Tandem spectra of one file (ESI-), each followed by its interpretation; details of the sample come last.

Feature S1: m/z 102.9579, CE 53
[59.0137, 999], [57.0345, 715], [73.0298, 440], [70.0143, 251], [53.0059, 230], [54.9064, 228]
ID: No confident formula. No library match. The spectrum may be mixed. Eluted at 1070 s.

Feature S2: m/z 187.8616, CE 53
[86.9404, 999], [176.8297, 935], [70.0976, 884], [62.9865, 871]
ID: Likely inorganic or metal-containing ion. Estimated probability 0.65. Eluted at 1205 s.

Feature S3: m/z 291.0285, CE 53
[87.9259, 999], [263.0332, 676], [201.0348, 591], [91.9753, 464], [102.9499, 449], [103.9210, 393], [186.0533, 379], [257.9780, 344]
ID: Likely inorganic or metal-containing ion. Estimated probability 0.65. Eluted at 1010 s.

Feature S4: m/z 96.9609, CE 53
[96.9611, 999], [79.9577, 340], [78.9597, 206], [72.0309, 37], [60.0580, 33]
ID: Likely inorganic or metal-containing ion. Estimated probability 0.65. Eluted at 1023 s.

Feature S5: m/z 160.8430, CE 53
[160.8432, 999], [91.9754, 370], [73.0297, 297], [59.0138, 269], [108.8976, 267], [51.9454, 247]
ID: Likely inorganic or metal-containing ion. Estimated probability 0.65. Eluted at 1211 s.

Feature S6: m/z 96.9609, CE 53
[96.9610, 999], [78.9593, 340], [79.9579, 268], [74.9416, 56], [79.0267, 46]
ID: Likely inorganic or metal-containing ion. Estimated probability 0.65. Eluted at 1046 s.

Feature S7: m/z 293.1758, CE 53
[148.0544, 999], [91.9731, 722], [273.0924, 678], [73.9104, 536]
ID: Tentative composition C17H25O4-. This scan alone may not settle the call. Some main peaks are unassigned, so the spectrum may be mixed. Eluted at 1037 s.

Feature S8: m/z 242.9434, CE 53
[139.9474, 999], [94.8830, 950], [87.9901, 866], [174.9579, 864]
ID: Likely inorganic or metal-containing ion. Estimated probability 0.65. Eluted at 1202 s.

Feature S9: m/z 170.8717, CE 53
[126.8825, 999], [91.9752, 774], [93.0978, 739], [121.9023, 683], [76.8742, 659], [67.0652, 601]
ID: Likely inorganic or metal-containing ion. Estimated probability 0.65. Eluted at 1195 s.

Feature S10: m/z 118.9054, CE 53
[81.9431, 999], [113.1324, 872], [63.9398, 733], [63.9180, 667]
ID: Likely inorganic or metal-containing ion. Estimated probability 0.65. Eluted at 1159 s.

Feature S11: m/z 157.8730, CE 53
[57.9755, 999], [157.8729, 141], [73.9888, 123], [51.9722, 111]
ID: Likely inorganic or metal-containing ion. This scan alone may not settle the call. Estimated probability 0.78. Eluted at 1172 s.

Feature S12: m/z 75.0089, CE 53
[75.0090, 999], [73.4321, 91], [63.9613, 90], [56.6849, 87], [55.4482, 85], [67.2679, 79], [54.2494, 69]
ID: The ion is C2H3O3-. This scan alone may not settle the call. Eluted at 1122 s.

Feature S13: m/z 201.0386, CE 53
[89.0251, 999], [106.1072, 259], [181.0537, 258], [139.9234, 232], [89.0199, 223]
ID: Tentative composition C7H6N4NaO2-. Another ion of the same compound would help confirm this. Estimated probability 0.81. Eluted at 1125 s.

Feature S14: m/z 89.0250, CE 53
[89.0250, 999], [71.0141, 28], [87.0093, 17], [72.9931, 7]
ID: Likely formula C3H6O3 ([M-H]-, ion C3H5O3-). Estimated probability 0.84. Eluted at 1214 s.
Peaks:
71.0141 C3H3O2- (loss of H2O)
72.9931 C2HO3- (loss of CH4)
89.0250 precursor
Structure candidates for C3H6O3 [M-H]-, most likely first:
Lactic acid, CC(O)C(=O)O (0.17)
1,1-dihydroxypropan-2-one, CC(=O)C(O)O (0.08)
Dihydroxyacetone, O=C(CO)CO (0.06)
prop-2-ene-1,1,2-triol, C=C(O)C(O)O (0.05)
3,3-dihydroxypropanal, O=CCC(O)O (0.04)
not listed (0.60)

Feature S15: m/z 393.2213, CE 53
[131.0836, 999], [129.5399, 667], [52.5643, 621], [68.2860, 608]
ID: Tentative composition C13H29N8O6-. Another ion of the same compound would help confirm this. Some main peaks are unassigned, so the spectrum may be mixed. Eluted at 990 s.

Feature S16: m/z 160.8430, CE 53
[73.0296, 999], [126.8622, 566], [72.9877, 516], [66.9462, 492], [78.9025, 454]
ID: Likely inorganic or metal-containing ion. Estimated probability 0.65. The spectrum may be mixed. Eluted at 1050 s.

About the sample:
Organism: Rattus norvegicus
Acquired on: Thermo Q Exactive Orbitrap
Time: 3 weeks treatment
Treatment: fluoxetine
Dose: 15 mg/kg/day
Health: control (group housed)
Material: serum
This injection: group: Control
Dataset: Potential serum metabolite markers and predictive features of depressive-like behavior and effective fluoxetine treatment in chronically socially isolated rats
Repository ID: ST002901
